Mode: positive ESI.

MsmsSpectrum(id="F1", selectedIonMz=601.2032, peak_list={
    601.2040: (999, "precursor"),
    365.1369: 254,
    233.0766: (106, "C11H14NaO4+"),
    381.0927: (91, "C19H18NaO7+"),
    382.0926: 52,
    594.4171: 49,
    596.3889: 48,
    261.1111: 48,
    366.1440: 46,
    234.0830: 44
})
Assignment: Ion formula probably C32H34NaO10+. This ion alone may not settle the call. (p = 0.69). Elutes at 6.6 min.

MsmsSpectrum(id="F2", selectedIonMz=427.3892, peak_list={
    324.3245: (999, "C21H42NO+ (C4H9NO2 lost)"),
    325.3283: 486,
    308.2934: (176, "C20H38NO+ (C5H13NO2 lost)"),
    427.3867: (154, "precursor"),
    326.3297: 116,
    240.0893: 105,
    205.1563: (89, "C9H21N2O3+"),
    171.1141: (85, "C8H15N2O2+"),
    385.1847: 82,
    283.1780: 80
})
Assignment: Tentatively carboxymethyl-dimethyl-[3-(octadecanoylamino)propyl]azanium, CCCCCCCCCCCCCCCCCC(=O)NCCC[N+](C)(C)CC(=O)[O-] or a related isomer (C25H50N2O3, [M+H]+). A better scan would help confirm this. (p = 0.59). Elutes at 6.6 min.
Possible structures for C25H50N2O3 [M+H]+ (probability): 59% carboxymethyl-dimethyl-[3-(octadecanoylamino)propyl]azanium, CCCCCCCCCCCCCCCCCC(=O)NCCC[N+](C)(C)CC(=O)[O-] | 41% none of these

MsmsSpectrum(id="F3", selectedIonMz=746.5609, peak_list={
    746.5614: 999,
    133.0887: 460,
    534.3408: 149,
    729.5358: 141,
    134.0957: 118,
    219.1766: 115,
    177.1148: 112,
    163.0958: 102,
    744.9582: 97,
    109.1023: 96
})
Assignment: Ion formula probably C37H80NO13+. A better scan would help confirm this. Elutes at 6.7 min.

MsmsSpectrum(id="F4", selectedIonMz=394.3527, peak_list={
    377.3263: (999, "C21H45O5+ (NH3 lost)"),
    195.1241: (853, "C8H19O5+ (C13H29N lost)"),
    133.0840: 295,
    378.3284: 275,
    89.0596: 180,
    394.3507: (125, "precursor"),
    177.1130: 100,
    151.0985: 98,
    378.3867: 80,
    127.1477: (78, "C9H19+")
})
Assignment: Ion formula probably C21H48NO5+. Class: Organooxygen compounds. A better scan would help confirm this. (p = 0.83). Elutes at 7.0 min.

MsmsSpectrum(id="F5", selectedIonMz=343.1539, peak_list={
    163.0756: (999, "C10H11O2+ (C10H12O3 lost)"),
    105.0323: (250, "C7H5O+"),
    164.0814: 176,
    145.1013: (98, "C11H13+ (C9H10O5 lost)"),
    106.0360: 60,
    111.1176: (50, "C8H15+"),
    177.1638: 49,
    107.0889: 49,
    317.1552: 48,
    156.1954: 47
})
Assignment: [M+H]+ of C20H22O5; best candidate, uncertain: Di(propylene glycol) dibenzoate, CC(COCC(C)OC(=O)c1ccccc1)OC(=O)c1ccccc1. (p = 0.63). Elutes at 6.6 min.
Possible structures for C20H22O5 [M+H]+ (probability): 63% Di(propylene glycol) dibenzoate, CC(COCC(C)OC(=O)c1ccccc1)OC(=O)c1ccccc1 | 9% 2-(2-benzoyloxypropoxy)propyl benzoate, CC(COC(=O)c1ccccc1)OCC(C)OC(=O)c1ccccc1 | 6% 3-(3-benzoyloxypropoxy)propyl benzoate, O=C(OCCCOCCCOC(=O)c1ccccc1)c1ccccc1 | 22% none of these

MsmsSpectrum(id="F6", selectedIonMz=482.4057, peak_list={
    465.3801: (999, "C25H53O7+ (NH3 lost)"),
    482.4055: (789, "precursor"),
    133.0866: 339,
    283.1761: (327, "C12H27O7+ (C13H29N lost)"),
    466.3831: 318,
    177.1128: 232,
    89.0610: 170,
    467.3830: 130,
    271.2609: 75,
    113.1317: (74, "C8H17+")
})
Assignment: Ion C25H56NO7+, likely [M+NH4]+ of C25H52O7; structure open. (p = 0.88). Elutes at 6.9 min.
Possible structures for C25H52O7 [M+NH4]+ (probability): 33% CCCCCCCCCCCCCOCCOCCOCCOCCOCCOCCO | 15% CC(C)CCCCCCCCCCOCCOCCOCCOCCOCCOCCO | 52% none of these

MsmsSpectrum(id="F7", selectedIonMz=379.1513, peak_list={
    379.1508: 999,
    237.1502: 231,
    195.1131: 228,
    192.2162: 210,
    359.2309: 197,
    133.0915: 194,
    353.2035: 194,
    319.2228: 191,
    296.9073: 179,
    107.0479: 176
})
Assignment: Ion formula probably C21H24NaO5+. This ion alone may not settle the call. Much of the strong signal is not assigned to this ion. Elutes at 6.6 min.

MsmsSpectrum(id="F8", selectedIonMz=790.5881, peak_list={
    790.5881: (999, "precursor"),
    133.0858: (430, "C6H13O3+"),
    177.1115: (300, "C8H17O4+"),
    773.5621: (267, "C39H81O14+ (NH3 lost)"),
    111.1165: (173, "C8H15+"),
    161.1190: 163,
    113.1368: 128,
    97.0984: 123,
    221.1399: (108, "C10H21O5+"),
    788.5611: 108
})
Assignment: Ion formula probably C39H84NO14+. The call may need more than this one scan. (p = 0.61). Elutes at 6.7 min.

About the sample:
Organism: Homo sapiens
Instrument: maXis (Bruker Daltonics maXis series)
Study design: Human stool samples were profiled to compare high and low biomass swab and extraction approaches by LC-MS/MS. Runs include a dilution series of a stool sample and plate-based swab extractions.
Preparation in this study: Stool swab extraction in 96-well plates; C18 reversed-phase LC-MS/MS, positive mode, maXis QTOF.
This injection: material: human stool
Project: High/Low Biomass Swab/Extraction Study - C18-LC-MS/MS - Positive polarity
